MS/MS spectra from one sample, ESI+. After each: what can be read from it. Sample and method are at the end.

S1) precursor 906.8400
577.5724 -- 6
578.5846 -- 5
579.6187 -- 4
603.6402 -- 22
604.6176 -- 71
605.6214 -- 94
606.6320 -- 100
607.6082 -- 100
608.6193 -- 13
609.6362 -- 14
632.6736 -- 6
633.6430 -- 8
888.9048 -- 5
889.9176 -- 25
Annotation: Best ion formula, uncertain: C57H110NO6+. The selected precursor is its M+2 isotope peak. Retention time: 28.6 min.

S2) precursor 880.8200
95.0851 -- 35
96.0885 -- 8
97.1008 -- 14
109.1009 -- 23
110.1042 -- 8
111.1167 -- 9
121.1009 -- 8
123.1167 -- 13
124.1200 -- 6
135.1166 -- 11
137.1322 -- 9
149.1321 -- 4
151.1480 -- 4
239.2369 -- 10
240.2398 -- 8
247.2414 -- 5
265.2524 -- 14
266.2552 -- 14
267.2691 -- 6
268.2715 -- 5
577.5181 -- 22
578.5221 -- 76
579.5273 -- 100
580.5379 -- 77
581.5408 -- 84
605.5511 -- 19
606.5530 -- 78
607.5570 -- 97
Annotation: Ion formula C55H108NO6+; adduct and structure open. The selected precursor is its M+2 isotope peak. Retention time: 28.5 min.

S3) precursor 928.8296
269.2551 -- 4
287.2352 -- 10 = C20H31O+
341.3531 -- 5
605.6551 -- 7
607.5996 -- 100 = C40H79O3+
627.5851 -- 43
911.8528 -- 41
Annotation: C59H110NO6+; most likely C59H106O6 as [M+NH4]+. No structure assigned. Class: Glycerolipids. A better scan would help confirm this. Retention time: 28.4 min.

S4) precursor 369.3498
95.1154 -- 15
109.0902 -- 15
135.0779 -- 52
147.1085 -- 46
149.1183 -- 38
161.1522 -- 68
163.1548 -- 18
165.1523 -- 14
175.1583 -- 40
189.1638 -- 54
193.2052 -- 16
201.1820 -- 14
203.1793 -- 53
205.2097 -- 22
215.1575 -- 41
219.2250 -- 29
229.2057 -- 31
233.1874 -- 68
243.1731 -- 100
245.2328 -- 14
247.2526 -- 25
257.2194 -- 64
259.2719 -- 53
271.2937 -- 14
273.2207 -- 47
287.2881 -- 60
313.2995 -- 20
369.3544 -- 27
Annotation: Best ion formula, uncertain: C27H45+. A better scan would help confirm this. Some main peaks are unassigned, so the spectrum may be mixed. Retention time: 28.6 min.

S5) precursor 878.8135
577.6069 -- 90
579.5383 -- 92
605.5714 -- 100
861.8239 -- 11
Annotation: Ion formula C55H108NO6+; adduct and structure open. Retention time: 28.6 min.

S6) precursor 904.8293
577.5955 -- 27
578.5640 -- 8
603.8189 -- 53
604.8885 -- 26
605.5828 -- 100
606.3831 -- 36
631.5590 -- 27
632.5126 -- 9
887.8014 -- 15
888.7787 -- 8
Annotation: Best ion formula, uncertain: C57H110NO6+. Retention time: 28.4 min.

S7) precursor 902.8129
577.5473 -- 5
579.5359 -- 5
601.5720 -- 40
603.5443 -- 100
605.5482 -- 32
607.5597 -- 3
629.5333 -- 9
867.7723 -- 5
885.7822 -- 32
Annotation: Ion formula C57H108NO6+; adduct and structure open. Retention time: 28.3 min.

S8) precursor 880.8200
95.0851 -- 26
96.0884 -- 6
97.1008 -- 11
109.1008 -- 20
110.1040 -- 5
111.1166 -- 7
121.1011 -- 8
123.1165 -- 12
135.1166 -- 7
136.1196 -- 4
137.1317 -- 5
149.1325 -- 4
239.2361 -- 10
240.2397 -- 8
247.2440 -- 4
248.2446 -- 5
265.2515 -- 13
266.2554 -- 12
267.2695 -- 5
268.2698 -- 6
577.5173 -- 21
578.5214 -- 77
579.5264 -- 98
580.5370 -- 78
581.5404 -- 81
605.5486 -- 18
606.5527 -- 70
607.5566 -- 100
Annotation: Ion formula C55H108NO6+; adduct and structure open. The selected precursor is its M+2 isotope peak. Retention time: 28.6 min.

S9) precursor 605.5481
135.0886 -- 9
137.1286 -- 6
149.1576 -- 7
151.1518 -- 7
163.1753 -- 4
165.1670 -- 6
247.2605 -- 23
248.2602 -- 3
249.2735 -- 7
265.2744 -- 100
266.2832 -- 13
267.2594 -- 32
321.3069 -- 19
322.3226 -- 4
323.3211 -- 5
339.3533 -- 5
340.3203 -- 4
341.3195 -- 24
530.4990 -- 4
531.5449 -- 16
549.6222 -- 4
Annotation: Ion formula C39H73O4+; adduct and structure open. A better scan would help confirm this. Retention time: 28.5 min.

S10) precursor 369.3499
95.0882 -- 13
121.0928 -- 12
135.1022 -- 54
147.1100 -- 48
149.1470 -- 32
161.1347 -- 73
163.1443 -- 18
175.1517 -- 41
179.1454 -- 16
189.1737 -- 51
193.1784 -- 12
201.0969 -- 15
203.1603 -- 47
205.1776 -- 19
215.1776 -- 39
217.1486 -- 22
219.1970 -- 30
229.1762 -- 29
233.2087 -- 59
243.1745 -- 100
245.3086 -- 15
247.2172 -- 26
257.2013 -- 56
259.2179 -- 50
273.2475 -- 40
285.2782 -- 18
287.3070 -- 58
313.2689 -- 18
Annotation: Best ion formula, uncertain: C27H45+. A better scan would help confirm this. Some main peaks are unassigned, so the spectrum may be mixed. Retention time: 28.4 min.

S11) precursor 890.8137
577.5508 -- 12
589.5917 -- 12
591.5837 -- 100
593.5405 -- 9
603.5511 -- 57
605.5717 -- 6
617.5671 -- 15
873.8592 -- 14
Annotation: Ion formula C56H108NO6+; adduct and structure open. A better scan would help confirm this. Retention time: 28.4 min.

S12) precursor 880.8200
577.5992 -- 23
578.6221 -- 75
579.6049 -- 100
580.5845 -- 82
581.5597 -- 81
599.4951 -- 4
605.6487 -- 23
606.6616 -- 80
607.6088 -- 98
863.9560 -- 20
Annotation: Ion formula C55H108NO6+; adduct and structure open. The selected precursor is its M+2 isotope peak. Retention time: 28.6 min.

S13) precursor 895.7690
591.5613 -- 4
599.5024 -- 4
603.5381 -- 2
611.5097 -- 4
613.5161 -- 36
614.4844 -- 5 = C37H67NaO5+•
615.5659 -- 1
625.5048 -- 24
626.5136 -- 4
627.5032 -- 2
639.5154 -- 6
895.7804 -- 100 = precursor
Annotation: C56H104NaO6+; most likely C56H104O6 as [M+Na]+. No structure assigned. Class: Glycerolipids. A better scan would help confirm this. Retention time: 28.3 min.

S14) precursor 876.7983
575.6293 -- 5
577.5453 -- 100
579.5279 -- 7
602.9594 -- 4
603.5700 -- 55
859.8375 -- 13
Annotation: Ion formula C55H106NO6+; adduct and structure open. A better scan would help confirm this. Retention time: 28.4 min.

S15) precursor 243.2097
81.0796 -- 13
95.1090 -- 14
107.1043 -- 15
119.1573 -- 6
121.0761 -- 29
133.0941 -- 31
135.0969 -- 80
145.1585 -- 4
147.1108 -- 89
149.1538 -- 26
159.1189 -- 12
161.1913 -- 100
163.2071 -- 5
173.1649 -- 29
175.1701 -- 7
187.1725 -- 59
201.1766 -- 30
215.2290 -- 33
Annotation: Ion formula C18H27+; adduct and structure open. A better scan would help confirm this. Some main peaks are unassigned, so the spectrum may be mixed. Retention time: 28.4 min.

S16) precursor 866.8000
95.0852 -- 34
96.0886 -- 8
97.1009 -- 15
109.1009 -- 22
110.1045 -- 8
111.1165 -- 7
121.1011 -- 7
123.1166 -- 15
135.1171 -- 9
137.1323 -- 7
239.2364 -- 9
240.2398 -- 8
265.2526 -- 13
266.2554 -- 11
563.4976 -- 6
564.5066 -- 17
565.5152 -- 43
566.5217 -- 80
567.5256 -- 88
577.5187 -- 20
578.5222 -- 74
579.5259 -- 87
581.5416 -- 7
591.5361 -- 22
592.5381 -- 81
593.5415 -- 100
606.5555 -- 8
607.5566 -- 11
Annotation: Low-mass fragments fit 137.1323 C10H17+, 135.1171 C10H15+, 123.1166 C9H15+, 121.1011 C9H13+, 111.1165 C8H15+, 109.1009 C8H13+, 97.1009 C7H13+, 95.0852 C7H11+. Retention time: 28.3 min.

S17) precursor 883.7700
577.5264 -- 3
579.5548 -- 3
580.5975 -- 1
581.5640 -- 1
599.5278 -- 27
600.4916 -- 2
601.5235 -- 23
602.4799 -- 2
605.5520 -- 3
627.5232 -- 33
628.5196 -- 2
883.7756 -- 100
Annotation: Ion formula C55H104NaO6+; adduct and structure open. A better scan would help confirm this. Retention time: 28.5 min.

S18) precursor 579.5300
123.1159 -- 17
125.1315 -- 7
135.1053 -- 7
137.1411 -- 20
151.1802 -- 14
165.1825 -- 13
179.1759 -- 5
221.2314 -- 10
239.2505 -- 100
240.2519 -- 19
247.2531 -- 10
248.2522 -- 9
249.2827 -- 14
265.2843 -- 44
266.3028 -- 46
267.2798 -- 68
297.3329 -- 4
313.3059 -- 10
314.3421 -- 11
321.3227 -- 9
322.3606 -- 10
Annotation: Ion formula C37H71O4+; adduct and structure open. A better scan would help confirm this. Retention time: 28.5 min.

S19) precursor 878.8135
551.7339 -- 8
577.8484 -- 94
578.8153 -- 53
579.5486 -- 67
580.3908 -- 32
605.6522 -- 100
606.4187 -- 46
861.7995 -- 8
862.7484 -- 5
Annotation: Best ion formula, uncertain: C55H108NO6+. Retention time: 28.4 min.

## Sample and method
Organism or sample type: Homo sapiens
MS platform: LTQ Velos ETD
Sample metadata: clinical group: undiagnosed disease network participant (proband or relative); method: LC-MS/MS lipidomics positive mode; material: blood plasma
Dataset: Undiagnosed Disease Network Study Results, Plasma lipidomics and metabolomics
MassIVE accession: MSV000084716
